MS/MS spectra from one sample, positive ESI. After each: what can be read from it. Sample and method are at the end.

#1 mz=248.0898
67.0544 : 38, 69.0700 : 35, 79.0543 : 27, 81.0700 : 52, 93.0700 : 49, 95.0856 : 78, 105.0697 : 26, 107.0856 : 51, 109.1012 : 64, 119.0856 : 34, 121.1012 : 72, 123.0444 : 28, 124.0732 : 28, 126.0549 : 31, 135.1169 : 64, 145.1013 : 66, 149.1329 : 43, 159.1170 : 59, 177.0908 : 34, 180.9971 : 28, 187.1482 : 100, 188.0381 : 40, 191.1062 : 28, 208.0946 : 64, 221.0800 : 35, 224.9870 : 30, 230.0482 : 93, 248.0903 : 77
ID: Best ion formula, uncertain: C11H15NNaO4+. This ion alone may not settle the call. Estimated probability 0.76. Retention time: 0.7 min.
Fragment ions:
67.0544 C5H7+
69.0700 C5H9+
79.0543 C6H7+
81.0700 C6H9+
93.0700 C7H9+
95.0856 C7H11+
105.0697 C8H9+
107.0856 C8H11+
109.1012 C8H13+
119.0856 C9H11+
121.1012 C9H13+
123.0444 C7H7O2+
124.0732 C5H11NNaO+
126.0549 C6H8NO2+
135.1169 C10H15+
177.0908 C11H13O2+ (loss of H2NNaO2)
248.0903 C11H15NNaO4+ precursor

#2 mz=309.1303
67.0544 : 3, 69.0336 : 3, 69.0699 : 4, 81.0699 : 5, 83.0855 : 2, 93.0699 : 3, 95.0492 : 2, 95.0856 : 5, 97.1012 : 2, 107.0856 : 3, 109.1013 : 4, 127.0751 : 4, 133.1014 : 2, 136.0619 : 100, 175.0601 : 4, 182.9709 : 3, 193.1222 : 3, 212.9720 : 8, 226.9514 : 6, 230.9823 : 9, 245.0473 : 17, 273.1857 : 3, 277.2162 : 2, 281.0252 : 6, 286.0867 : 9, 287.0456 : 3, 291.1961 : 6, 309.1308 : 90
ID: Ion C12H17N6O4+, likely [M+H]+ of C12H16N6O4; structure open. This scan alone may not settle the call. Estimated probability 0.74. Retention time: 0.7 min.
Candidates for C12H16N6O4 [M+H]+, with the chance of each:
NECA, CCNC(=O)C1OC(n2cnc3c(N)ncnc32)C(O)C1O (0.22)
not listed (0.78)
Fragment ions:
81.0699 C6H9+
95.0856 C7H11+
136.0619 C5H6N5+
309.1308 C12H17N6O4+ precursor

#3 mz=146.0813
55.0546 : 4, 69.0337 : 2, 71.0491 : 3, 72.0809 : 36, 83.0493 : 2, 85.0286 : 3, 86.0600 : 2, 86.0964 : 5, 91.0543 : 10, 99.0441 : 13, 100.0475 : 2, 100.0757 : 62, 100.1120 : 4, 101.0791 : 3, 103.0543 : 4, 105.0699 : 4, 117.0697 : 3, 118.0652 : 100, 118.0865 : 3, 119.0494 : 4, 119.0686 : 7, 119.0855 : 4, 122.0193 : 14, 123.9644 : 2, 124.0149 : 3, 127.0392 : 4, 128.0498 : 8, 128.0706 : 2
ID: Ion C6H12NO3+, likely [M+H]+ of C6H11NO3; structure open. Retention time: 0.7 min.

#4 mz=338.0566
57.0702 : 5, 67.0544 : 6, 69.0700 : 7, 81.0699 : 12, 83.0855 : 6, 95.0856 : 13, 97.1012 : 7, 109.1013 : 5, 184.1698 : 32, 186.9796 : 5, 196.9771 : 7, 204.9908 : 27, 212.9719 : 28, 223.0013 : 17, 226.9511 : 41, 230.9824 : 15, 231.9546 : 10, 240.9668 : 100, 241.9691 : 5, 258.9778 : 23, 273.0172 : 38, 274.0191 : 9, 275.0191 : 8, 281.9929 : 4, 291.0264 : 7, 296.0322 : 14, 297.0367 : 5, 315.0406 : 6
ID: Reads as iron adduct ion (FeC13H18N2O5+). Estimated probability 0.65. Retention time: 0.7 min.

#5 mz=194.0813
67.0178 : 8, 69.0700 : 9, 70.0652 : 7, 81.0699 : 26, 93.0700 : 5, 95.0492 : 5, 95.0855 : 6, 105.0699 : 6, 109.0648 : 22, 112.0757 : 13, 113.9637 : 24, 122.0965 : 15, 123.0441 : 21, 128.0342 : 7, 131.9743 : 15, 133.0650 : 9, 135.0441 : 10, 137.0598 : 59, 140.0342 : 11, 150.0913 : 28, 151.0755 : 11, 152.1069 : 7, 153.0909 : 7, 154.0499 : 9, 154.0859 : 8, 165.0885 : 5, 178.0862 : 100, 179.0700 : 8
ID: Composition C10H12NO3+; not identified further. This scan alone may not settle the call. Estimated probability 0.93. Retention time: 0.7 min.
Fragment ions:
67.0178 C4H3O+
69.0700 C5H9+
70.0652 C4H8N+
81.0699 C6H9+
93.0700 C7H9+
95.0492 C6H7O+ (loss of C4H5NO2)
95.0855 C7H11+ (loss of C3HNO3)
105.0699 C8H9+ (loss of C2H3NO3)
109.0648 C7H9O+ (loss of C3H3NO2)
112.0757 C6H10NO+ (loss of C4H2O2)
122.0965 C8H12N+ (loss of C2O3)
123.0441 C7H7O2+ (loss of C3H5NO)
128.0342 C5H6NO3+ (loss of C5H6)
133.0650 C9H9O+ (loss of CH3NO2)
135.0441 C8H7O2+ (loss of C2H5NO)
137.0598 C8H9O2+ (loss of C2H3NO)
140.0342 C6H6NO3+ (loss of C4H6)
150.0913 C9H12NO+ (loss of CO2)
151.0755 C9H11O2+ (loss of HNCO)
154.0499 C7H8NO3+ (loss of C3H4)

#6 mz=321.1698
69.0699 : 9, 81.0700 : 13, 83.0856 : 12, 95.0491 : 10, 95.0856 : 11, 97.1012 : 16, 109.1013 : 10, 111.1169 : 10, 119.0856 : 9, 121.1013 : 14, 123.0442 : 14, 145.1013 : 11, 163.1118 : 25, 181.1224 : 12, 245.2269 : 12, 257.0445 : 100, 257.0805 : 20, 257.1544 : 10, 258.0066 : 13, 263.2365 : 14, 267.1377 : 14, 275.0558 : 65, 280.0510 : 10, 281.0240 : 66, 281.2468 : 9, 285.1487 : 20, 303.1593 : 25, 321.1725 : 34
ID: Composition C18H25O5+; not identified further. This scan alone may not settle the call. Some main peaks are unassigned, so the spectrum may be mixed. Retention time: 0.7 min.

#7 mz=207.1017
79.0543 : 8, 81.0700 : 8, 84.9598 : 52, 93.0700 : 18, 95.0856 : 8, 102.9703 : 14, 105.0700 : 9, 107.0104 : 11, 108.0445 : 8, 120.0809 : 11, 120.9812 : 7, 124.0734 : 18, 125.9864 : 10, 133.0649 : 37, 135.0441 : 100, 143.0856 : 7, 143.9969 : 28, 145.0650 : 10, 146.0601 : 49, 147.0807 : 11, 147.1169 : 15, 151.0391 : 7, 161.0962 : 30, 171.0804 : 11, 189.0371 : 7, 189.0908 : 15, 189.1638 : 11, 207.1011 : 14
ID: Losses from the precursor: H2O to 189.0908, 2 H2O to 171.0804, CH2O2 to 161.0962, C2H4O2 to 147.0807. Fragments with one fitting formula: 147.1169 C11H15+, 143.0856 C11H11+, 105.0700 C8H9+, 95.0856 C7H11+, 93.0700 C7H9+, 81.0700 C6H9+, 79.0543 C6H7+. Retention time: 0.7 min.

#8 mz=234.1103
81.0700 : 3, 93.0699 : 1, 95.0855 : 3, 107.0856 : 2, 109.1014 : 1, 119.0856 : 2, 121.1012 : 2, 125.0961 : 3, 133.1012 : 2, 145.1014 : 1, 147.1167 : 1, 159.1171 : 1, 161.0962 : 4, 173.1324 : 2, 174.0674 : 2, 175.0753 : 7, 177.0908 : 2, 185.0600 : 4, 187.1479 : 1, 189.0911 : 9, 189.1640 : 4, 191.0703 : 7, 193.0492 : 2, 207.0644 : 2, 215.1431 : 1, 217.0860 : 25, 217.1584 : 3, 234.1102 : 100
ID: Composition C11H17NNaO3+; not identified further. This ion alone may not settle the call. Retention time: 0.7 min.

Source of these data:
Organism or sample type: Alternaria
Mass spectrometer: Q Exactive
Extract: ethyl acetate
Method: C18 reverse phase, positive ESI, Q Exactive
Material: fungal culture extract
Time: 3 weeks
Study: Chemical and Genetic Fungal Diversity
MassIVE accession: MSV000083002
